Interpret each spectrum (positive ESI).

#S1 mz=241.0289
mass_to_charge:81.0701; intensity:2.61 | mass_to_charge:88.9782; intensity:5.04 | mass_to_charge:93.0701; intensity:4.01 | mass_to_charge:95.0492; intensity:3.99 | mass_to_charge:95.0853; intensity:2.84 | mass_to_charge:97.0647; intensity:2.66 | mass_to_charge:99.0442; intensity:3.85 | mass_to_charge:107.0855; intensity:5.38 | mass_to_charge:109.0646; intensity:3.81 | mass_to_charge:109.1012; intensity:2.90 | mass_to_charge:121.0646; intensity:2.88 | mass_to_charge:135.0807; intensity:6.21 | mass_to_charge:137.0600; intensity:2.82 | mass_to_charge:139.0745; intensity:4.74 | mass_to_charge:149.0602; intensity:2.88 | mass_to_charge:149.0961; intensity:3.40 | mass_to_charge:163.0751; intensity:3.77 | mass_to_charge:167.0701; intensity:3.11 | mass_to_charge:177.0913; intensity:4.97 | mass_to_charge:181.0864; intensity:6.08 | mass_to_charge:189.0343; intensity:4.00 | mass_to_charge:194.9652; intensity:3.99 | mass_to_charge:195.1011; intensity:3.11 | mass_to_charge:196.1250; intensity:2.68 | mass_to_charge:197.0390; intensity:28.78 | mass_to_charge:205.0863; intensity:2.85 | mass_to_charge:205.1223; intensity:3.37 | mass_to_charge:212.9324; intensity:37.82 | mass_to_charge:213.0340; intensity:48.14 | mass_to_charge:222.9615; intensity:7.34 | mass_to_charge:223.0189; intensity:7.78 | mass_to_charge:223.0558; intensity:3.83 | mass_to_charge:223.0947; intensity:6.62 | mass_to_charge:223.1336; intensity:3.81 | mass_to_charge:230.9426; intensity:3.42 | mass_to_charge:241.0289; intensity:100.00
Mass differences fit H2O to 223.0189, CO to 213.0340, CO2 to 197.0390. Small ions: 137.0600 C8H9O2+, 121.0646 C8H9O+, 109.0646 C7H9O+, 99.0442 C5H7O2+, 95.0492 C6H7O+, 93.0701 C7H9+. Elutes at 0.9 min.

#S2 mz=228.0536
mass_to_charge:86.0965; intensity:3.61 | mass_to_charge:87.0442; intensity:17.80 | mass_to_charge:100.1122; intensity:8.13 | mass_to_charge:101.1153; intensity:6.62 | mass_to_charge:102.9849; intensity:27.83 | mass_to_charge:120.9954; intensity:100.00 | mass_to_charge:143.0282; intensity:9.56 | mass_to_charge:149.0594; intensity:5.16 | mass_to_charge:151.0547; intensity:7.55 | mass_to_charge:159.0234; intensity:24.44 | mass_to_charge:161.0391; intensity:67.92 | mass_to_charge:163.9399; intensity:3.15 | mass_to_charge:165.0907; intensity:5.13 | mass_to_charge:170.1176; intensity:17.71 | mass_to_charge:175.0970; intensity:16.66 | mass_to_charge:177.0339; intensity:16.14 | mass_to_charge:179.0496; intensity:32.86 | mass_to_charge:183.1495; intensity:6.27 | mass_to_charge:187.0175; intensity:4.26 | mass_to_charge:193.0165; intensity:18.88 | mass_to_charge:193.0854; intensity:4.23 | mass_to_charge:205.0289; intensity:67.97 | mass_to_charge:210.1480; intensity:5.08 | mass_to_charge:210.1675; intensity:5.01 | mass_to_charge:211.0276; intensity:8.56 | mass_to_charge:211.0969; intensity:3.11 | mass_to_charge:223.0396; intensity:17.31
Ion C6H14NO6S+, likely [M+NH4]+ of C6H10O6S; structure open. Some main peaks are unassigned, so the spectrum may be mixed. Elutes at 1.1 min.

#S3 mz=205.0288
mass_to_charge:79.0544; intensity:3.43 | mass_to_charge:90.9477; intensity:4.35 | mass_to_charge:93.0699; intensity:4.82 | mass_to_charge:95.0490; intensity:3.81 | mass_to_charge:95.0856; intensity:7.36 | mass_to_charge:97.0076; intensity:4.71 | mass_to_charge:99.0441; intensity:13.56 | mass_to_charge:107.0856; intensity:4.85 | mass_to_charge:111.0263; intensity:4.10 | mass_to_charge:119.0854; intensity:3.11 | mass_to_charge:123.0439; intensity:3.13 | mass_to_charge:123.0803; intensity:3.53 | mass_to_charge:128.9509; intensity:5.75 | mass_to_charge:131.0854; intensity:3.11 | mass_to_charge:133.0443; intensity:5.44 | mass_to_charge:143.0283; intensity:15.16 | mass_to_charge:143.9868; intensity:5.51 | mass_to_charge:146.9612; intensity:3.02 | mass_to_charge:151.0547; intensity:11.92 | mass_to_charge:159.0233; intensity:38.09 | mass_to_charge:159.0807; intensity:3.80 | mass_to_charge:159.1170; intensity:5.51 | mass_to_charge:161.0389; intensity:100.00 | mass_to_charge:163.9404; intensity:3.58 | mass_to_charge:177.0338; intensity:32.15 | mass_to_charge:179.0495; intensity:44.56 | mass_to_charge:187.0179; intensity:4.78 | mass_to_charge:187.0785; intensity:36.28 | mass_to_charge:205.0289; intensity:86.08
Reads as calcium adduct ion (CaC11H10Na+). Elutes at 1.3 min.

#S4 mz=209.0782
mass_to_charge:81.0700; intensity:5.33; annotation:C6H9+ | mass_to_charge:87.0442; intensity:32.18; annotation:C4H7O2+ | mass_to_charge:89.0597; intensity:13.34; annotation:C4H9O2+ | mass_to_charge:91.0541; intensity:3.85; annotation:C7H7+ | mass_to_charge:93.0702; intensity:7.15; annotation:C7H9+ | mass_to_charge:95.0491; intensity:7.86; annotation:C6H7O+ | mass_to_charge:95.0854; intensity:4.79; annotation:C7H11+ | mass_to_charge:97.0648; intensity:4.81; annotation:C6H9O+ | mass_to_charge:99.0441; intensity:7.30; annotation:C5H7O2+ | mass_to_charge:103.0390; intensity:34.08; annotation:C4H7O3+ | mass_to_charge:103.0754; intensity:8.64; annotation:C5H11O2+ | mass_to_charge:105.0697; intensity:5.58; annotation:C8H9+ | mass_to_charge:107.0856; intensity:11.72; annotation:C8H11+ | mass_to_charge:109.0649; intensity:16.26; annotation:C7H9O+ | mass_to_charge:111.0803; intensity:5.21; annotation:C7H11O+ | mass_to_charge:119.0851; intensity:5.54 | mass_to_charge:121.0649; intensity:11.13; annotation:C8H9O+ | mass_to_charge:121.1012; intensity:8.17 | mass_to_charge:123.0801; intensity:6.46 | mass_to_charge:131.0854; intensity:6.64 | mass_to_charge:135.0806; intensity:9.92; annotation:C9H11O+ | mass_to_charge:139.0752; intensity:4.41; annotation:C8H11O2+ | mass_to_charge:145.1011; intensity:8.18 | mass_to_charge:147.0804; intensity:3.61 | mass_to_charge:149.0596; intensity:10.82; annotation:C9H9O2+ | mass_to_charge:149.0961; intensity:20.64 | mass_to_charge:151.0753; intensity:14.49; annotation:C9H11O2+ | mass_to_charge:163.0751; intensity:11.14 | mass_to_charge:163.0964; intensity:14.79 | mass_to_charge:163.1116; intensity:10.74 | mass_to_charge:167.0697; intensity:6.08; annotation:C9H11O3+ | mass_to_charge:167.1067; intensity:5.03 | mass_to_charge:173.0963; intensity:4.32 | mass_to_charge:191.0687; intensity:9.59; annotation:C9H12NaO3+ | mass_to_charge:191.1051; intensity:15.78 | mass_to_charge:209.0784; intensity:100.00; annotation:C9H14NaO4+ precursor
Ion C9H14NaO4+, likely [M+Na]+ of C9H14O4; structure open. Another ion of the same compound would help confirm this. Elutes at 2.0 min.

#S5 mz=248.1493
mass_to_charge:87.0443; intensity:9.48; annotation:C4H7O2+ | mass_to_charge:97.0648; intensity:3.15 | mass_to_charge:99.0441; intensity:20.83; annotation:C5H7O2+ | mass_to_charge:109.0652; intensity:4.29; annotation:C7H9O+ | mass_to_charge:115.0390; intensity:9.47; annotation:C5H7O3+ | mass_to_charge:127.0755; intensity:3.41 | mass_to_charge:153.0549; intensity:4.14; annotation:C8H9O3+ | mass_to_charge:155.1065; intensity:5.19; annotation:C9H15O2+ | mass_to_charge:159.0654; intensity:100.00; annotation:C7H11O4+ | mass_to_charge:167.0704; intensity:5.64; annotation:C9H11O3+ | mass_to_charge:167.1065; intensity:4.14; annotation:C10H15O2+ | mass_to_charge:185.0815; intensity:3.67 | mass_to_charge:185.1166; intensity:5.15; annotation:C10H17O3+ | mass_to_charge:195.0652; intensity:6.15 | mass_to_charge:195.1019; intensity:6.34; annotation:C11H15O3+ | mass_to_charge:213.0761; intensity:10.64 | mass_to_charge:213.1117; intensity:3.41 | mass_to_charge:224.9274; intensity:4.21 | mass_to_charge:231.0869; intensity:3.18 | mass_to_charge:248.1491; intensity:25.51; annotation:C11H22NO5+ precursor
Best ion formula, uncertain: C11H22NO5+. Elutes at 2.1 min.

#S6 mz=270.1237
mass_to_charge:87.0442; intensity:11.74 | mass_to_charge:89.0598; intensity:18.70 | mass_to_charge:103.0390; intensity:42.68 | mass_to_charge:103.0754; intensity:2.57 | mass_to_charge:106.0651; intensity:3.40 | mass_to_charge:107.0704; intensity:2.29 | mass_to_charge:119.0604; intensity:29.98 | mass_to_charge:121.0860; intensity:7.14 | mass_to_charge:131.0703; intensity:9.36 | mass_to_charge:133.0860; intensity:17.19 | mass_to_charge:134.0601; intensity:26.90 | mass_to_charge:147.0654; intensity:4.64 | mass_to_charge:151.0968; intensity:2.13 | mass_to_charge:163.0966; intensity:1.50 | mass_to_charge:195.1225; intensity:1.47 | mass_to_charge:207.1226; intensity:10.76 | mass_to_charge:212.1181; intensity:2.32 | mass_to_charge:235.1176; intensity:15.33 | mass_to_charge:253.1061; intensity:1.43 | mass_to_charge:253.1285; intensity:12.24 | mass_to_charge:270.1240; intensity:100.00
Small ions: 147.0654 C6H11O4+, 119.0604 C7H7N2+, 106.0651 C7H8N+, 103.0754 C5H11O2+, 89.0598 C4H9O2+, 87.0442 C4H7O2+. Commonly read as 89.0598 (polyethylene glycol unit), though other structures fit. Elutes at 2.3 min.

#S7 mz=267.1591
mass_to_charge:81.0701; intensity:57.03; annotation:C6H9+ | mass_to_charge:87.0442; intensity:28.71; annotation:C4H7O2+ | mass_to_charge:89.0598; intensity:45.70 | mass_to_charge:93.0699; intensity:17.02; annotation:C7H9+ | mass_to_charge:95.0492; intensity:20.17; annotation:C6H7O+ | mass_to_charge:95.0855; intensity:15.12; annotation:C7H11+ | mass_to_charge:99.0441; intensity:100.00; annotation:C5H7O2+ | mass_to_charge:99.0805; intensity:82.91; annotation:C6H11O+ | mass_to_charge:101.0597; intensity:18.49; annotation:C5H9O2+ | mass_to_charge:107.0856; intensity:24.41; annotation:C8H11+ | mass_to_charge:109.0649; intensity:31.30; annotation:C7H9O+ | mass_to_charge:119.0856; intensity:14.73; annotation:C9H11+ | mass_to_charge:121.0649; intensity:16.85; annotation:C8H9O+ | mass_to_charge:121.1012; intensity:18.76 | mass_to_charge:123.0805; intensity:27.66 | mass_to_charge:125.0598; intensity:24.27; annotation:C7H9O2+ | mass_to_charge:131.0857; intensity:16.77; annotation:C10H11+ | mass_to_charge:143.1068; intensity:62.06; annotation:C8H15O2+ | mass_to_charge:145.1012; intensity:24.43; annotation:C11H13+ | mass_to_charge:147.0805; intensity:14.77; annotation:C10H11O+ | mass_to_charge:149.0962; intensity:32.35; annotation:C10H13O+ | mass_to_charge:161.0963; intensity:21.09; annotation:C11H13O+ | mass_to_charge:167.1068; intensity:33.45; annotation:C10H15O2+ | mass_to_charge:171.1170; intensity:16.77; annotation:C13H15+ | mass_to_charge:173.0962; intensity:21.47; annotation:C12H13O+ | mass_to_charge:189.0913; intensity:18.21; annotation:C12H13O2+ | mass_to_charge:189.1275; intensity:32.59; annotation:C13H17O+ | mass_to_charge:191.1068; intensity:35.03; annotation:C12H15O2+ | mass_to_charge:207.1379; intensity:15.47; annotation:C13H19O2+ | mass_to_charge:209.1173; intensity:92.33; annotation:C12H17O3+ | mass_to_charge:213.1275; intensity:16.22; annotation:C15H17O+ | mass_to_charge:231.1023; intensity:19.29 | mass_to_charge:231.1379; intensity:40.84; annotation:C15H19O2+ | mass_to_charge:249.1122; intensity:37.28 | mass_to_charge:249.1487; intensity:56.49; annotation:C15H21O3+ | mass_to_charge:267.1588; intensity:26.37; annotation:C15H23O4+ precursor
The ion is C15H23O4+. A better scan would help confirm this. Elutes at 3.8 min.

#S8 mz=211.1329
mass_to_charge:79.0544; intensity:4.51; annotation:C6H7+ | mass_to_charge:81.0700; intensity:6.35; annotation:C6H9+ | mass_to_charge:83.0493; intensity:4.37; annotation:C5H7O+ | mass_to_charge:91.0543; intensity:9.11; annotation:C7H7+ | mass_to_charge:93.0700; intensity:20.72; annotation:C7H9+ | mass_to_charge:95.0492; intensity:8.04; annotation:C6H7O+ | mass_to_charge:95.0856; intensity:19.04; annotation:C7H11+ | mass_to_charge:99.0441; intensity:27.47; annotation:C5H7O2+ | mass_to_charge:105.0337; intensity:3.61 | mass_to_charge:105.0700; intensity:26.44; annotation:C8H9+ | mass_to_charge:107.0856; intensity:17.65; annotation:C8H11+ | mass_to_charge:109.0649; intensity:15.34; annotation:C7H9O+ | mass_to_charge:109.1013; intensity:6.16; annotation:C8H13+ | mass_to_charge:111.0805; intensity:75.05; annotation:C7H11O+ | mass_to_charge:119.0855; intensity:6.94; annotation:C9H11+ | mass_to_charge:123.0805; intensity:18.12 | mass_to_charge:123.1169; intensity:4.90; annotation:C9H15+ | mass_to_charge:131.0856; intensity:5.38; annotation:C10H11+ | mass_to_charge:133.1013; intensity:100.00 | mass_to_charge:135.0805; intensity:19.75; annotation:C9H11O+ | mass_to_charge:137.0960; intensity:4.68; annotation:C9H13O+ | mass_to_charge:147.0805; intensity:5.39; annotation:C10H11O+ | mass_to_charge:147.1169; intensity:13.90; annotation:C11H15+ | mass_to_charge:149.0598; intensity:6.47; annotation:C9H9O2+ | mass_to_charge:149.0962; intensity:8.16; annotation:C10H13O+ | mass_to_charge:151.0756; intensity:12.99; annotation:C9H11O2+ | mass_to_charge:151.1118; intensity:42.60; annotation:C10H15O+ | mass_to_charge:153.0911; intensity:14.83; annotation:C9H13O2+ | mass_to_charge:157.1013; intensity:7.18; annotation:C12H13+ | mass_to_charge:165.0911; intensity:8.65; annotation:C10H13O2+ | mass_to_charge:165.1275; intensity:5.97; annotation:C11H17O+ | mass_to_charge:175.1118; intensity:27.17; annotation:C12H15O+ | mass_to_charge:179.0703; intensity:7.77 | mass_to_charge:193.0863; intensity:7.45 | mass_to_charge:193.1224; intensity:82.81; annotation:C12H17O2+ | mass_to_charge:211.1328; intensity:47.44; annotation:C12H19O3+ precursor
[M+H]+ of C12H18O3; a weak lead is Jasmonic acid, CCC=CCC1C(=O)CCC1CC(=O)O or something close to it. Elutes at 5.2 min.
Chance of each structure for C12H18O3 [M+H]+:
Jasmonic acid, CCC=CCC1C(=O)CCC1CC(=O)O (40%)
none of these (60%)

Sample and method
Source given for the study: environmental samples
MS platform: Q Exactive
Study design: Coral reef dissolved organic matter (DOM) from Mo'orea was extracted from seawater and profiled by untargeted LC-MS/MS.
Method: Q Exactive LC-MS/MS, PPL extract
Material: seawater DOM (PPL extract)
Setting: coral reef, Mo'orea
Project: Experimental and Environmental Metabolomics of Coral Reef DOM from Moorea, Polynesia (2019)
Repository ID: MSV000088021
